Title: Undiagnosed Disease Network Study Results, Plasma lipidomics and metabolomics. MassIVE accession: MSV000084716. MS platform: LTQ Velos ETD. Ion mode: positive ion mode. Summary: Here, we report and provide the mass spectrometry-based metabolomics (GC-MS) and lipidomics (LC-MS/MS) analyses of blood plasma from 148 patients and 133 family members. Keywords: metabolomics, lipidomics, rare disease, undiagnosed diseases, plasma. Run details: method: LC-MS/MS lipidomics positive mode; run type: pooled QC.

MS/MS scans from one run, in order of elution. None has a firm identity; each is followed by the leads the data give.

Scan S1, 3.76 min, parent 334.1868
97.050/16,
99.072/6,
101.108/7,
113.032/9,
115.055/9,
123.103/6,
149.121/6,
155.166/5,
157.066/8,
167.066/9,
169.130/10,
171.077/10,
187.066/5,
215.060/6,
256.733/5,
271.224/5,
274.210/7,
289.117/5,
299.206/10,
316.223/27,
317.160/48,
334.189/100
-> Composition C15H28NO7+; not identified further. This scan alone may not settle the call.

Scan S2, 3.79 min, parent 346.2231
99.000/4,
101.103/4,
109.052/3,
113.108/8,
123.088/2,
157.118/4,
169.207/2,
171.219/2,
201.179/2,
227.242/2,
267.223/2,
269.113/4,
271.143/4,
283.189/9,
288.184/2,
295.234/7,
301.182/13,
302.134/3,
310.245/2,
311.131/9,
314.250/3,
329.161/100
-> Composition C17H32NO6+; not identified further. This scan alone may not settle the call. Some main peaks are unassigned, so the spectrum may be mixed.

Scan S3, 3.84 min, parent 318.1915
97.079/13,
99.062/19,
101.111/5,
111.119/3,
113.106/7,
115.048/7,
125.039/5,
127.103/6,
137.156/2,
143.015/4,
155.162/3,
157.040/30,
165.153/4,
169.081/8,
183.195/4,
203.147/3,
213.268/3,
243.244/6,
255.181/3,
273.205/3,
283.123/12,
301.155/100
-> Composition C15H28NO6+; not identified further. This scan alone may not settle the call.

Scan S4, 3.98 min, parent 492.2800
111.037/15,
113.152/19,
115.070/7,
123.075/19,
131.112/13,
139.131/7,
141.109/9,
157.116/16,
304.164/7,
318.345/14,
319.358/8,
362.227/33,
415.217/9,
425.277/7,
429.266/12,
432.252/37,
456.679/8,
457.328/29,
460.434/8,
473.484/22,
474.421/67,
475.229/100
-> Ion formula probably C23H42NO10+. This scan alone may not settle the call.

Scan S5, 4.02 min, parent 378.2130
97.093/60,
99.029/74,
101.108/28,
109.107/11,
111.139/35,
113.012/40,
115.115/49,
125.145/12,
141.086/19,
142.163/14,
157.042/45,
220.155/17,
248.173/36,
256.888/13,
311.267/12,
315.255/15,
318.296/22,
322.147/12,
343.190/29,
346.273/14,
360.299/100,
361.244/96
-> Ion formula probably C17H32NO8+. This scan alone may not settle the call. Some main peaks are unassigned, so the spectrum may be mixed.

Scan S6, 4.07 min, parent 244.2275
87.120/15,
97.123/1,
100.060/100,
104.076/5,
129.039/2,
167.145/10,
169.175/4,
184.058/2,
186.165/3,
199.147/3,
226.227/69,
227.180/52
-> Ion formula probably C14H30NO2+. This scan alone may not settle the call.

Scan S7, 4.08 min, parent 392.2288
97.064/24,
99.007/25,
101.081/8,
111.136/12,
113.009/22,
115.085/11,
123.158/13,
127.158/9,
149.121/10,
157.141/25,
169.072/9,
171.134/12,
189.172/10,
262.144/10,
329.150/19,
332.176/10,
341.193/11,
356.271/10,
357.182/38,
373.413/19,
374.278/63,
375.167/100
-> Ion formula probably C18H34NO8+. This scan alone may not settle the call.

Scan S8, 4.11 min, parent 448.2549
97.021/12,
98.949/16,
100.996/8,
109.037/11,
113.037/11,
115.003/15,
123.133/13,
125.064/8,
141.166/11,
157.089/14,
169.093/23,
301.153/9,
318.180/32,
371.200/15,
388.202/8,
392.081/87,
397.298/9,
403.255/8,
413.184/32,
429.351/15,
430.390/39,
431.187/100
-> Small ions: 115.003 C4H3O4+.

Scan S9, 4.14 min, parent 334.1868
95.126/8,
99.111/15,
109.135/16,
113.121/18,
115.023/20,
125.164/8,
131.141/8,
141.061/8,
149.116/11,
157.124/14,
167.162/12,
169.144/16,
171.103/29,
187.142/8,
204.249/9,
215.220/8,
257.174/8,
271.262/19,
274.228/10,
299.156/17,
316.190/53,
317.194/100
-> Composition C15H28NO7+; not identified further. This scan alone may not settle the call.

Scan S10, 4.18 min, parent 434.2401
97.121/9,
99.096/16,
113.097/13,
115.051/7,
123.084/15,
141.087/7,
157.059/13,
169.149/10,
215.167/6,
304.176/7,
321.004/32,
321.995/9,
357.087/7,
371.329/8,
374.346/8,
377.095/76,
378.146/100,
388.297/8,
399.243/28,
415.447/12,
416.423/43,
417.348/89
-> Ion formula probably C20H36NO9+. This scan alone may not settle the call. Some main peaks are unassigned, so the spectrum may be mixed.

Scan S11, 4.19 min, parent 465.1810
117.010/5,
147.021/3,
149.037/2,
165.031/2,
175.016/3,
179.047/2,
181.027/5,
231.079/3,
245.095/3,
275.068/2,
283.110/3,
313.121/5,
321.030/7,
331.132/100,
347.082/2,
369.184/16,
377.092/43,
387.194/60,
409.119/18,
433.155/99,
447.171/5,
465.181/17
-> Precursor loses CH4O to 433.155, C4H8 to 409.119. Candidate ion formulas, none certain: C20H35O8P2+, score 0.63. The first would be C20H34O8P2 as [M+H]+. Assuming C20H35O8P2+: peaks explained: 447.171 C20H33O7P2+, 433.155 C19H31O7P2+, 409.119 C16H27O8P2+, 377.092 C15H23O7P2+, 369.184 C19H30O5P+, 321.030 C11H15O7P2+, 313.121 C15H22O5P+, 181.027 C5H10O5P+.

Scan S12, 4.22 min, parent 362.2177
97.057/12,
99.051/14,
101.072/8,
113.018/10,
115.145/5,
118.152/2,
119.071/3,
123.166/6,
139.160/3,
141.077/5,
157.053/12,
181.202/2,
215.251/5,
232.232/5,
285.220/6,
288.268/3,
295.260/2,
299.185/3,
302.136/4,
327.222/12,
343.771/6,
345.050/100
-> Composition C17H32NO7+; not identified further. This scan alone may not settle the call. Some main peaks are unassigned, so the spectrum may be mixed.

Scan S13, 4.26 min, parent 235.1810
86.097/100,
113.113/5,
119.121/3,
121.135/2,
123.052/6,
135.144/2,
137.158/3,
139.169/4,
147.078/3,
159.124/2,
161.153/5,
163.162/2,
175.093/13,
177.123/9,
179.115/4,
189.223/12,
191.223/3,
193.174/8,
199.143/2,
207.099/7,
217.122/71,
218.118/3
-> Likely formula C14H22N2O ([M+H]+, ion C14H23N2O+).
Assigned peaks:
- 86.097: C5H12N+

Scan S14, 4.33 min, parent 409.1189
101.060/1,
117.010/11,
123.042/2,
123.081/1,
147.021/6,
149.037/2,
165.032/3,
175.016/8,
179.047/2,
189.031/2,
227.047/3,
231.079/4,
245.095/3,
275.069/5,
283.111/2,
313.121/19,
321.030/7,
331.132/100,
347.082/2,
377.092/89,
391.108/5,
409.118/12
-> Reads as metal adduct ion.

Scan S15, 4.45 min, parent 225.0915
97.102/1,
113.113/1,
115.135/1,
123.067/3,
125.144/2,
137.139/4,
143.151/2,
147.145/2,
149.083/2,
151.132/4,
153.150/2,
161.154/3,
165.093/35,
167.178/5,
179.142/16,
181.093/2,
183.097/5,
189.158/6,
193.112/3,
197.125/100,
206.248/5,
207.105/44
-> Composition C15H13O2+; not identified further. This scan alone may not settle the call. Some main peaks are unassigned, so the spectrum may be mixed.

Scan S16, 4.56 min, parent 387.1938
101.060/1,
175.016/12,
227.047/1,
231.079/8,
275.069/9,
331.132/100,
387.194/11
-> Ion formula probably C22H23N6O+. Possibly formed in the source.
Assigned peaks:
- 331.132: C18H15N6O+
- 387.194: C22H23N6O+ (precursor)

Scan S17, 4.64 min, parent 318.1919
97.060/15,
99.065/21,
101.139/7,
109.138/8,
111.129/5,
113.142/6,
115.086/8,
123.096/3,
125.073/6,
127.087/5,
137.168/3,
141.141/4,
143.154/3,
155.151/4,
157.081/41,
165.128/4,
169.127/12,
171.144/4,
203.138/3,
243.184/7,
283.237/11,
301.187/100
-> Composition C15H28NO6+; not identified further. This scan alone may not settle the call.

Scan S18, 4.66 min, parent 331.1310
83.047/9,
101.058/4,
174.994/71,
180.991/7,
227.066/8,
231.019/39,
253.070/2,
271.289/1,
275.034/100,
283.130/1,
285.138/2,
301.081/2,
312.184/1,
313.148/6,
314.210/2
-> Ion formula probably C18H15N6O+. Possibly formed in the source. Some main peaks are unassigned, so the spectrum may be mixed.

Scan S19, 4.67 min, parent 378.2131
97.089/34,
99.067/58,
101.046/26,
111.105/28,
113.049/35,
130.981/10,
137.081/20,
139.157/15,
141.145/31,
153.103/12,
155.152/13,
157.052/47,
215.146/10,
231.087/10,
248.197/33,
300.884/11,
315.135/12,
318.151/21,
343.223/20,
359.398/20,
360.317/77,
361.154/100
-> Ion formula probably C17H32NO8+. This scan alone may not settle the call.

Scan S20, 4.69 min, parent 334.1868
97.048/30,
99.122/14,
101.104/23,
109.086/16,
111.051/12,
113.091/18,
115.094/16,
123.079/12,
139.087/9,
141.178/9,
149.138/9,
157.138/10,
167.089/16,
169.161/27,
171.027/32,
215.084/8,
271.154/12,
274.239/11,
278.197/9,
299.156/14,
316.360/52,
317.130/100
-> Composition C15H28NO7+; not identified further. This scan alone may not settle the call. Some main peaks are unassigned, so the spectrum may be mixed.

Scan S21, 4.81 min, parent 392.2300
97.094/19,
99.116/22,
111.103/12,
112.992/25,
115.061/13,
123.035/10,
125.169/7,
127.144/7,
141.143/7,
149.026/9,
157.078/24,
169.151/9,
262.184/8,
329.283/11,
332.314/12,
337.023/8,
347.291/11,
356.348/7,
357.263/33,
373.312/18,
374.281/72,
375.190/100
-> Ion formula probably C18H34NO8+. This scan alone may not settle the call.

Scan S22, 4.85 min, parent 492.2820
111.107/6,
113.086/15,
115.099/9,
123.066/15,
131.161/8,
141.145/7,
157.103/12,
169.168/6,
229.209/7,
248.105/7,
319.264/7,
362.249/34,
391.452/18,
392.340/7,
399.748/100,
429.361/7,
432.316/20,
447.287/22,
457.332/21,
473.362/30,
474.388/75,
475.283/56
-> Ion formula probably C23H42NO10+. This scan alone may not settle the call. Some main peaks are unassigned, so the spectrum may be mixed.
